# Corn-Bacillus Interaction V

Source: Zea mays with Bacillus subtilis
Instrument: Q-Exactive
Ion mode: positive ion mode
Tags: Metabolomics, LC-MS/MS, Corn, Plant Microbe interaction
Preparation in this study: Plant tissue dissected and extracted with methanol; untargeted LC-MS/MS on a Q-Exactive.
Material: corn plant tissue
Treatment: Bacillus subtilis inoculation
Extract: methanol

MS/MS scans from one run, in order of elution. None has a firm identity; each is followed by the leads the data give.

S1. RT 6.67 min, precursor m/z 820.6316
80.0554(0.14)
81.0707(0.11) [C6H9+]
87.0443(0.23) [C4H7O2+]
89.0599(0.19)
102.0677(0.23)
115.0764(0.10)
117.0924(0.25)
124.0822(0.23)
133.0876(0.19)
146.0957(0.15) [C10H12N+]
168.1095(0.14)
175.1346(0.10)
190.1228(0.18) [C12H16NO+]
212.1360(0.07)
389.2140(0.10) [C17H34NaO8+]
447.3508(0.10) [C31H45NO+•]
753.4579(0.14)
820.6282(1.00) [C46H87NNaO9+ precursor]
What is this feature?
Ion formula probably C46H87NNaO9+. Another ion of the same compound would help confirm this. Confidence 0.78.

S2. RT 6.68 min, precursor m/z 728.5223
79.0544(0.08) [C6H7+]
81.0700(0.35) [C6H9+]
83.0857(0.08) [C6H11+]
93.0700(0.12) [C7H9+]
95.0855(0.34) [C7H11+]
102.0676(0.06)
107.0855(0.09) [C8H11+]
109.1012(0.16) [C8H13+]
119.0856(0.07) [C9H11+]
121.1013(0.09) [C9H13+]
123.1167(0.10) [C9H15+]
133.1011(0.06) [C10H13+]
135.1169(0.08) [C10H15+]
169.0262(0.10) [C4H10O5P+]
263.2365(0.08) [C18H31O+]
599.5034(1.00) [C39H67O4+]
600.5069(0.55)
601.5150(0.18)
Identity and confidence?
Likely CCCCCC=CCC=CCCCCCCCC(=O)OCC(COP(=O)(O)OC)OC(=O)CCCCCCCC=CCC=CCCCCC or a close isomer (C40H71O8P, [M+NH4]+). Confidence 0.71.
Possible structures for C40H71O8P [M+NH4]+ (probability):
- CCCCCC=CCC=CCCCCCCCC(=O)OCC(COP(=O)(O)OC)OC(=O)CCCCCCCC=CCC=CCCCCC 0.71
- CCC=CCC=CCC=CCCCCCCCCCC(=O)OC(COC(=O)CCCCCCCC=CCCCCCC)COP(=O)(O)OC 0.03
- other 0.26

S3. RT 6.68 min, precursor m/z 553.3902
263.1984(0.05) [C15H28NaO2+]
313.1801(1.00) [C15H30NaO3S+]
314.1835(0.20)
315.1866(0.04)
553.3892(0.50) [C30H58NaO5S+ precursor]
Identity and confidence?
Likely formula C30H58O5S ([M+Na]+, ion C30H58NaO5S+). Confidence 0.71.
Possible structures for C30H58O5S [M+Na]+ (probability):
- Didodecyl 3,3'-sulphinylbispropionate, CCCCCCCCCCCCOC(=O)CC[S+]([O-])CCC(=O)OCCCCCCCCCCCC 0.37
- other 0.63

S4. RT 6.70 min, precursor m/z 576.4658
79.0548(0.04) [C6H7+]
81.0701(0.28) [C6H9+]
83.0864(0.12) [C6H11+]
85.1012(0.20) [C6H13+]
95.0855(0.25) [C7H11+]
97.1013(0.17) [C7H13+]
105.0006(1.00) [C3H5O2S+]
107.0865(0.04)
109.1024(0.14)
111.1178(0.10) [C8H15+]
119.0866(0.08)
121.1022(0.05)
123.0125(0.11)
123.1176(0.08) [C9H15+]
177.0573(0.12)
291.2015(0.05)
345.2148(0.09)
531.4190(0.12)
Which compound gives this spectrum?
Likely formula C32H62O5S ([M+NH4]+, ion C32H66NO5S+). Class: Carboxylic acids and derivatives. Confidence 0.77.
Possible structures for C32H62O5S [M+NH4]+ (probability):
- CCCCCCCCCCCCCCOC(=O)CCS(=O)CCC(=O)OCCCCCCCCCCCC (in silico) 0.19
- other 0.81

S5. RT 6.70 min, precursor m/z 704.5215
81.0700(0.32) [C6H9+]
83.0857(0.12) [C6H11+]
85.1012(0.10) [C6H13+]
89.0597(0.10)
95.0856(0.36) [C7H11+]
97.1011(0.09) [C7H13+]
102.0675(0.11)
109.1012(0.17) [C8H13+]
117.0909(0.12) [C6H13O2+]
123.1166(0.10) [C9H15+]
124.0806(0.14)
133.0876(0.11)
169.0263(0.13) [C4H10O5P+]
447.3484(0.09)
495.2664(0.13)
575.5035(1.00) [C37H67O4+]
576.5060(0.50)
577.5135(0.17)
Identity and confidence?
Likely formula C38H71O8P ([M+NH4]+, ion C38H75NO8P+). Class: Glycerophospholipids. Confidence 0.92.
Possible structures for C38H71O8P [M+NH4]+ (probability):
- CCCCCC=CCC=CCCCCCCCC(=O)OC(COC(=O)CCCCCCCCCCCCCCC)COP(=O)(O)OC 0.30
- CCCCCC=CCC=CCCCCCCCC(=O)OCC(COP(=O)(O)OC)OC(=O)CCCCCCCCCCCCCCC (in silico) 0.04
- other 0.66

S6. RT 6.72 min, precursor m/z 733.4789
81.0701(0.22) [C6H9+]
89.0598(0.06)
95.0856(0.18) [C7H11+]
102.0675(0.07)
107.0855(0.06) [C8H11+]
109.1012(0.09) [C8H13+]
117.0911(0.06) [C6H13O2+]
124.0806(0.06)
133.0862(0.06)
134.9818(1.00) [CH5NaO4P+]
337.2347(0.28) [C18H34NaO4+]
453.2374(0.06) [C22H39NaO6P+]
599.5040(0.11)
600.5071(0.06)
621.4861(0.60)
622.4888(0.31)
623.4957(0.09)
733.4894(0.20)
Annotation?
[M+Na]+ of C40H71O8P; a weak lead is CCCCCC=CCC=CCCCCCCCC(=O)OCC(COP(=O)(O)OC)OC(=O)CCCCCCCC=CCC=CCCCCC or something close to it. A better scan would help confirm this. Confidence 0.58.
Possible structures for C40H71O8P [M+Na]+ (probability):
- CCCCCC=CCC=CCCCCCCCC(=O)OCC(COP(=O)(O)OC)OC(=O)CCCCCCCC=CCC=CCCCCC 0.58
- CCC=CCC=CCC=CCCCCCCCCCC(=O)OC(COC(=O)CCCCCCCC=CCCCCCC)COP(=O)(O)OC 0.03
- other 0.39

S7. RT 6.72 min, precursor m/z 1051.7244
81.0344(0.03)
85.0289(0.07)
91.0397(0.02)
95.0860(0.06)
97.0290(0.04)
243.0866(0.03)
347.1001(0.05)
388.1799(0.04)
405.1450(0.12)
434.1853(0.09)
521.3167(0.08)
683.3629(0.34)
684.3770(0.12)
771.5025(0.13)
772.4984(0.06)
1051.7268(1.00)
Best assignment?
By mass alone: 97.0290 C5H5O2+, 95.0860 C7H11+, 91.0397 C3H7O3+, 85.0289 C4H5O2+. Formula: undetermined. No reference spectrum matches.

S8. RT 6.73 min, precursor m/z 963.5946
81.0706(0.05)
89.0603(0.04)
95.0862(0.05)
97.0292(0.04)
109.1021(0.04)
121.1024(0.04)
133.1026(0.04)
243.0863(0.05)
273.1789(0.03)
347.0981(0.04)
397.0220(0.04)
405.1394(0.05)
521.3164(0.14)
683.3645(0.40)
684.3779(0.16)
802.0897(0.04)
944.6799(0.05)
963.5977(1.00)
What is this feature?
By mass alone: 97.0292 C5H5O2+, 95.0862 C7H11+, 89.0603 C4H9O2+, 81.0706 C6H9+. Formula: undetermined. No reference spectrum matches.

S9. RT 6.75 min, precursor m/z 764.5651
80.0554(0.01)
87.0441(0.01) [C4H7O2+]
89.0599(0.01)
102.0676(0.02)
117.0911(0.02) [C6H13O2+]
124.0808(0.01)
133.0859(0.01)
146.0957(0.01) [C10H12N+]
168.1093(0.01)
175.1351(0.01) [C12H17N+•]
185.0448(0.01) [C8H9O5+]
190.1230(0.01) [C12H16NO+]
348.2877(0.01) [C20H39NNaO2+]
482.3085(0.03) [C24H45NNaO7+]
483.3122(0.01)
575.5155(0.01)
602.5132(0.01)
764.5652(1.00) [C42H79NNaO9+ precursor]
Best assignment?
Likely the lipid HexCer 36:2;O3 (C42H79NO9, [M+Na]+). A better scan would help confirm this. Confidence 0.76.

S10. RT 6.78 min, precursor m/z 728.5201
79.0545(0.10) [C6H7+]
81.0701(0.44) [C6H9+]
83.0857(0.08) [C6H11+]
93.0699(0.14) [C7H9+]
95.0856(0.39) [C7H11+]
102.0677(0.10)
107.0855(0.10) [C8H11+]
109.1012(0.16) [C8H13+]
121.1011(0.10) [C9H13+]
123.1169(0.10) [C9H15+]
124.0806(0.09)
133.1012(0.08) [C10H13+]
169.0261(0.13) [C4H10O5P+]
263.2362(0.10) [C18H31O+]
447.3469(0.07) [C28H47O4+]
599.5035(1.00) [C39H67O4+]
600.5066(0.49)
601.5151(0.16)
Best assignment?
Likely CCCCCC=CCC=CCCCCCCCC(=O)OCC(COP(=O)(O)OC)OC(=O)CCCCCCCC=CCC=CCCCCC or a close isomer (C40H71O8P, [M+NH4]+). Confidence 0.71.
Possible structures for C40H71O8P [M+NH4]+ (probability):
- CCCCCC=CCC=CCCCCCCCC(=O)OCC(COP(=O)(O)OC)OC(=O)CCCCCCCC=CCC=CCCCCC 0.71
- CCC=CCC=CCC=CCCCCCCCCCC(=O)OC(COC(=O)CCCCCCCC=CCCCCCC)COP(=O)(O)OC 0.03
- other 0.26

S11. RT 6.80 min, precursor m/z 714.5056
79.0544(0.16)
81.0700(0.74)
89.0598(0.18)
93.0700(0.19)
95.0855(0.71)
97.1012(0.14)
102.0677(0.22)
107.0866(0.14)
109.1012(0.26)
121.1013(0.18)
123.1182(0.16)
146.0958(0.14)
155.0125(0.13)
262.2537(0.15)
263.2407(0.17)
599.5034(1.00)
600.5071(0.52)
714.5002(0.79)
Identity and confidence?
By mass alone: 146.0958 C10H12N+, 121.1013 C9H13+, 109.1012 C8H13+, 97.1012 C7H13+, 95.0855 C7H11+, 93.0700 C7H9+, 89.0598 C4H9O2+, 81.0700 C6H9+, 79.0544 C6H7+. Possible markers: 89.0598 (polyethylene glycol unit). Formula: undetermined. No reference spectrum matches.

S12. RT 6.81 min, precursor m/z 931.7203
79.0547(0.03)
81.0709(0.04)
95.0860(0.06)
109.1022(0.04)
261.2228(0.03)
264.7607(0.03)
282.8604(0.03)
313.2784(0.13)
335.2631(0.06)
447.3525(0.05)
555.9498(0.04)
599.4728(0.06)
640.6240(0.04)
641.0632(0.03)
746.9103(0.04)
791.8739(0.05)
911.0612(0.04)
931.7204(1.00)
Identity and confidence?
By mass alone: 95.0860 C7H11+, 79.0547 C6H7+. Formula: undetermined. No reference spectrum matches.

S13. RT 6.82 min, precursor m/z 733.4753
80.0545(0.08)
81.0700(0.21) [C6H9+]
87.0440(0.08) [C4H7O2+]
89.0598(0.09)
95.0855(0.21) [C7H11+]
102.0676(0.16)
109.1023(0.10)
117.0910(0.12) [C6H13O2+]
124.0821(0.11)
133.0860(0.09)
134.9817(1.00) [CH5NaO4P+]
146.0938(0.13)
190.1200(0.11)
337.2339(0.17) [C18H34NaO4+]
599.5029(0.12)
621.4866(0.67)
622.4894(0.37)
623.4965(0.14)
Which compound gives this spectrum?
[M+Na]+ of C40H71O8P; a weak lead is CCCCCC=CCC=CCCCCCCCC(=O)OCC(COP(=O)(O)OC)OC(=O)CCCCCCCC=CCC=CCCCCC or something close to it. A better scan would help confirm this. Confidence 0.54.
Possible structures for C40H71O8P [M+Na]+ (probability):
- CCCCCC=CCC=CCCCCCCCC(=O)OCC(COP(=O)(O)OC)OC(=O)CCCCCCCC=CCC=CCCCCC 0.54
- CCC=CCC=CCC=CCCCCCCCCCC(=O)OC(COC(=O)CCCCCCCC=CCCCCCC)COP(=O)(O)OC 0.03
- other 0.43

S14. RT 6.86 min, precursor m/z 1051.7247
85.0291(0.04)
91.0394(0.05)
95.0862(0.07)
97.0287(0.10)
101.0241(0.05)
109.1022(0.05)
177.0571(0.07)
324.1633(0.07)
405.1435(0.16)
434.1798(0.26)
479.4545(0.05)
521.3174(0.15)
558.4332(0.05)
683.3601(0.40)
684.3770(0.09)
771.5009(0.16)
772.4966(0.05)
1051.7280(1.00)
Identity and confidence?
By mass alone: 101.0241 C4H5O3+, 97.0287 C5H5O2+, 95.0862 C7H11+, 91.0394 C3H7O3+, 85.0291 C4H5O2+. Formula: undetermined. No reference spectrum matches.

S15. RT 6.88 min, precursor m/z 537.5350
281.2945(0.28) [C18H37N2+]
282.2356(0.04)
282.2488(0.05)
282.2779(1.00) [C18H36NO+]
283.2815(0.23)
299.0659(0.03)
299.3050(0.22) [C18H39N2O+]
300.0668(0.03)
300.3084(0.05)
301.0614(0.02)
537.5385(0.04) [C34H69N2O2+ precursor]
Annotation?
[M+H]+ of C34H68N2O2; a weak lead is N-[2-(hexadecanoylamino)ethyl]hexadecanamide, CCCCCCCCCCCCCCCC(=O)NCCNC(=O)CCCCCCCCCCCCCCC or something close to it. Class: Fatty Acyls. Confidence 0.68.
Possible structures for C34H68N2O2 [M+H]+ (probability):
- N-[2-(hexadecanoylamino)ethyl]hexadecanamide, CCCCCCCCCCCCCCCC(=O)NCCNC(=O)CCCCCCCCCCCCCCC 0.68
- other 0.32

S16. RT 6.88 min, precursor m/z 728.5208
79.0544(0.21) [C6H7+]
81.0700(0.71) [C6H9+]
83.0856(0.15) [C6H11+]
89.0597(0.13)
93.0699(0.24) [C7H9+]
95.0855(0.70) [C7H11+]
102.0676(0.20)
107.0855(0.20) [C8H11+]
109.1011(0.33) [C8H13+]
121.1012(0.18) [C9H13+]
123.1167(0.17) [C9H15+]
124.0806(0.16)
133.0861(0.13)
146.0938(0.14)
169.0260(0.16) [C4H10O5P+]
599.5031(1.00) [C39H67O4+]
600.5065(0.51)
601.5150(0.18)
Identity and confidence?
Likely CCCCCC=CCC=CCCCCCCCC(=O)OCC(COP(=O)(O)OC)OC(=O)CCCCCCCC=CCC=CCCCCC or a close isomer (C40H71O8P, [M+NH4]+). Confidence 0.71.
Possible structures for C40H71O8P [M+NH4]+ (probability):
- CCCCCC=CCC=CCCCCCCCC(=O)OCC(COP(=O)(O)OC)OC(=O)CCCCCCCC=CCC=CCCCCC 0.71
- CCC=CCC=CCC=CCCCCCCCCCC(=O)OC(COC(=O)CCCCCCCC=CCCCCCC)COP(=O)(O)OC 0.03
- other 0.26

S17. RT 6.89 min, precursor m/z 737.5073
80.0546(0.73)
81.0708(0.35) [C6H9+]
87.0450(0.58) [C4H7O2+]
89.0597(0.60)
95.0855(0.39) [C7H11+]
102.0674(0.79)
117.0909(0.61) [C6H13O2+]
124.0807(0.79)
133.0858(0.55)
134.9816(1.00) [CH5NaO4P+]
146.0956(0.28)
168.1073(0.42)
175.1354(0.23)
177.1147(0.28)
447.3522(0.25)
625.5142(0.50)
626.5292(0.26)
737.5179(0.26) [C40H75NaO8P+ precursor]
What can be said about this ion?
Ion formula probably C40H75NaO8P+. Another ion of the same compound would help confirm this. Confidence 0.64.

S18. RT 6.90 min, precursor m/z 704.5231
80.0553(0.07)
81.0700(0.35) [C6H9+]
83.0856(0.13) [C6H11+]
85.1012(0.13) [C6H13+]
93.0700(0.08) [C7H9+]
95.0855(0.34) [C7H11+]
97.1021(0.08) [C7H13+]
102.0677(0.09)
109.1012(0.19) [C8H13+]
117.0909(0.08) [C6H13O2+]
123.1169(0.09) [C9H15+]
124.0808(0.09)
169.0260(0.12) [C4H10O5P+]
447.3449(0.07)
495.2668(0.10)
575.5031(1.00) [C37H67O4+]
576.5068(0.44)
577.5161(0.13)
Which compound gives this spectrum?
Likely formula C38H71O8P ([M+NH4]+, ion C38H75NO8P+). Class: Glycerophospholipids. Confidence 0.94.
Possible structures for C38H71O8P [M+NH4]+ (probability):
- CCCCCC=CCC=CCCCCCCCC(=O)OC(COC(=O)CCCCCCCCCCCCCCC)COP(=O)(O)OC 0.30
- CCCCCC=CCC=CCCCCCCCC(=O)OCC(COP(=O)(O)OC)OC(=O)CCCCCCCCCCCCCCC (in silico) 0.04
- other 0.66

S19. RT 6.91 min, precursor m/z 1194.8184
83.0493(0.09) [C5H7O+]
107.0491(0.23) [C7H7O+ hydroxybenzyl]
149.0606(0.09) [C9H9O2+]
163.1117(0.45) [C11H15O+]
205.1223(0.11) [C13H17O2+]
219.1744(1.00) [C15H23O+]
220.1781(0.16)
259.1732(0.09)
415.1737(0.11) [C23H27O7+]
563.2266(0.57)
564.2313(0.15)
619.2919(0.24)
620.2946(0.09)
675.3533(0.21) [C40H51O9+]
676.3687(0.09) [C36H54NO11+]
729.2916(0.22) [C41H45O12+]
731.4133(0.22) [C44H59O9+]
732.4185(0.11)
Best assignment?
Likely Antioxidant 1010, CC(C)(C)c1cc(CCC(=O)OCC(COC(=O)CCc2cc(C(C)(C)C)c(O)c(C(C)(C)C)c2)(COC(=O)CCc2cc(C(C)(C)C)c(O)c(C(C)(C)C)c2)COC(=O)CCc2cc(C(C)(C)C)c(O)c(C(C)(C)C)c2)cc(C(C)(C)C)c1O (C73H108O12, [M+NH4]+). Confidence 0.83.
Possible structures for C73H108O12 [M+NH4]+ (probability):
- Antioxidant 1010, CC(C)(C)c1cc(CCC(=O)OCC(COC(=O)CCc2cc(C(C)(C)C)c(O)c(C(C)(C)C)c2)(COC(=O)CCc2cc(C(C)(C)C)c(O)c(C(C)(C)C)c2)COC(=O)CCc2cc(C(C)(C)C)c(O)c(C(C)(C)C)c2)cc(C(C)(C)C)c1O 0.83
- other 0.17

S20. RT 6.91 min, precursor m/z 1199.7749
91.9231(0.04)
127.8883(0.04)
190.2225(0.03)
203.1451(0.05)
219.1742(1.00) [C15H23O+]
220.1810(0.14)
316.2906(0.05)
719.3476(0.04)
790.9778(0.05)
982.7392(0.05)
1197.9723(0.05)
1199.7751(0.34) [C73H108NaO12+ precursor]
What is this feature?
Tentatively Antioxidant 1010, CC(C)(C)c1cc(CCC(=O)OCC(COC(=O)CCc2cc(C(C)(C)C)c(O)c(C(C)(C)C)c2)(COC(=O)CCc2cc(C(C)(C)C)c(O)c(C(C)(C)C)c2)COC(=O)CCc2cc(C(C)(C)C)c(O)c(C(C)(C)C)c2)cc(C(C)(C)C)c1O (C73H108O12, [M+Na]+). Class: Carboxylic acids and derivatives. Another ion of the same compound would help confirm this. Confidence 0.63.

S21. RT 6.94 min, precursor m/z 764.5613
80.0546(0.06)
81.0709(0.04)
87.0450(0.05) [C4H7O2+]
89.0607(0.05)
95.0865(0.03) [C7H11+]
101.0722(0.03)
102.0678(0.11)
115.0766(0.04)
117.0910(0.10) [C6H13O2+]
120.9674(0.04)
124.0809(0.07)
133.0876(0.07)
146.0938(0.08) [C8H13NNa+]
168.1093(0.05)
175.1356(0.04) [C12H17N+•]
575.5023(0.06)
576.5193(0.04) [C33H70NO6+]
764.5638(1.00) [C42H79NNaO9+ precursor]
Annotation?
A weak lead: HexCer 36:2;O3, C42H79NO9, [M+Na]+. A better scan would help confirm this. Confidence 0.51.

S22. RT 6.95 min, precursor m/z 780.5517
86.0966(0.14) [C5H12N+]
89.0600(0.03)
102.0680(0.03)
117.0911(0.03)
124.0822(0.02)
125.0014(0.04)
146.9818(0.10)
184.0734(1.00) [C5H15NO4P+]
185.0765(0.03)
597.4848(0.03)
780.5483(0.04) [C44H79NO8P+ precursor]
What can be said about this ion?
Likely the lipid PC 36:5 (C44H78NO8P, [M+H]+). Confidence 0.81.
